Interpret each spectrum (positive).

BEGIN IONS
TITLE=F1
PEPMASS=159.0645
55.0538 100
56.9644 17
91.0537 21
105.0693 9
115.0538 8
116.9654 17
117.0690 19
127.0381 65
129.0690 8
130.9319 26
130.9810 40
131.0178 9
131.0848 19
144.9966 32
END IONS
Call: Likely formula C7H10O4 ([M+H]+, ion C7H11O4+). Elutes at 8.5 min.

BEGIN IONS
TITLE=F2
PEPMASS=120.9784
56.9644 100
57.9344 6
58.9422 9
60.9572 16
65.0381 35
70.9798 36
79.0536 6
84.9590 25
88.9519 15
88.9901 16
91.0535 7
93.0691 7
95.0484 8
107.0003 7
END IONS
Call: Neutral losses: CH4O to 88.9519, C2H4O2 to 60.9572. No formula scored well. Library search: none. Elutes at 8.5 min.

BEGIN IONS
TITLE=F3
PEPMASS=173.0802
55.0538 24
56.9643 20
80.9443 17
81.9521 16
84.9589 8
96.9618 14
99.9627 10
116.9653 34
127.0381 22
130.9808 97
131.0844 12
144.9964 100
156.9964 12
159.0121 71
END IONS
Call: Tentative composition C8H13O4+. The call may need more than this one scan. Some main peaks are unassigned, so the spectrum may be mixed. Elutes at 8.5 min.

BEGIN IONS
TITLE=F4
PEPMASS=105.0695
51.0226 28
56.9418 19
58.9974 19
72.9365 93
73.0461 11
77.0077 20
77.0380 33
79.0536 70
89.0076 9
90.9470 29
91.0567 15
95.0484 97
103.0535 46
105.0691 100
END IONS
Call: Tentative composition C8H9+. Elutes at 8.5 min.

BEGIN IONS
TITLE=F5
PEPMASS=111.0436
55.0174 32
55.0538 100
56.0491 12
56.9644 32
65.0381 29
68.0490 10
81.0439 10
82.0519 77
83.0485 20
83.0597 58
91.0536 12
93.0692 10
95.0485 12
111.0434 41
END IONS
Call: Likely formula C6H6O2 ([M+H]+, ion C6H7O2+). Elutes at 8.5 min.

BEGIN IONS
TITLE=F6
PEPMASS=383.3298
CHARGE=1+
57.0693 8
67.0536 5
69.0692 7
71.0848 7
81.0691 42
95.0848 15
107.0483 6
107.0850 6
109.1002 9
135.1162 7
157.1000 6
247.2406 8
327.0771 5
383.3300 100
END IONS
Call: Tentatively 3,5-cholestadien-7-one, CC(C)CCCC(C)C1CCC2C3C(=O)C=C4C=CCCC4(C)C3CCC12C or a related isomer (C27H42O, [M+H]+). Likely class: Steroids and steroid derivatives. Elutes at 8.5 min.
Structure candidates for C27H42O [M+H]+, most likely first: 3,5-cholestadien-7-one, CC(C)CCCC(C)C1CCC2C3C(=O)C=C4C=CCCC4(C)C3CCC12C, p=41%; CC(C)CCCC(C)C1CCC2C3=CC=C4CC(=O)CCC4(C)C3CCC21C, p=20%; CC(C)CCCC(C)C1CCC2C3=CC(=O)C4CC=CCC4(C)C3CCC21C, p=6%; not listed, p=33%
Peak assignments: 57.0693 C4H9+; 67.0536 C5H7+; 69.0692 C5H9+; 71.0848 C5H11+; 81.0691 C6H9+; 95.0848 C7H11+; 107.0483 C7H7O+; 107.0850 C8H11+; 109.1002 C8H13+; 135.1162 C10H15+; 157.1000 C12H13+; 247.2406 C18H31+ (loss of C9H12O); 383.3300 precursor

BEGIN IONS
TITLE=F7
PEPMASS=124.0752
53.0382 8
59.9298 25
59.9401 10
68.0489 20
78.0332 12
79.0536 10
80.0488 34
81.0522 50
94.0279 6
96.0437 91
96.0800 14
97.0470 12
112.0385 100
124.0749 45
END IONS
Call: Likely formula C7H9NO ([M+H]+, ion C7H10NO+). Elutes at 8.5 min.

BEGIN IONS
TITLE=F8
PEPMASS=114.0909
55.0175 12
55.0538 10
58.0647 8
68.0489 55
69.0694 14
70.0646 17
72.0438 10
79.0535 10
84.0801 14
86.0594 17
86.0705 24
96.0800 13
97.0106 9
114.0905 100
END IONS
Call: Likely formula C6H11NO ([M+H]+, ion C6H12NO+). Elutes at 8.5 min.
Structure candidates for C6H11NO [M+H]+, most likely first: Caprolactam, OC1=NCCCCC1, p=33%; 2-imino-4-methylpentanal, CC(C)CC(=N)C=O, p=5%; 2-iminohexanal, CCCCC(=N)C=O, p=5%; not listed, p=57%
Peak assignments: 55.0175 C3H3O+ (loss of C3H9N); 55.0538 C4H7+ (loss of C2H5NO); 58.0647 C3H8N+ (loss of C3H4O); 68.0489 C4H6N+ (loss of C2H6O); 69.0694 C5H9+ (loss of CH3NO); 70.0646 C4H8N+ (loss of C2H4O); 72.0438 C3H6NO+ (loss of C3H6); 79.0535 C6H7+ (loss of H2O + NH3); 84.0801 C5H10N+ (loss of CH2O); 86.0594 C4H8NO+ (loss of C2H4); 96.0800 C6H10N+ (loss of H2O); 114.0905 precursor

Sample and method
Acquired on: Orbitrap Fusion Lumos
Sample: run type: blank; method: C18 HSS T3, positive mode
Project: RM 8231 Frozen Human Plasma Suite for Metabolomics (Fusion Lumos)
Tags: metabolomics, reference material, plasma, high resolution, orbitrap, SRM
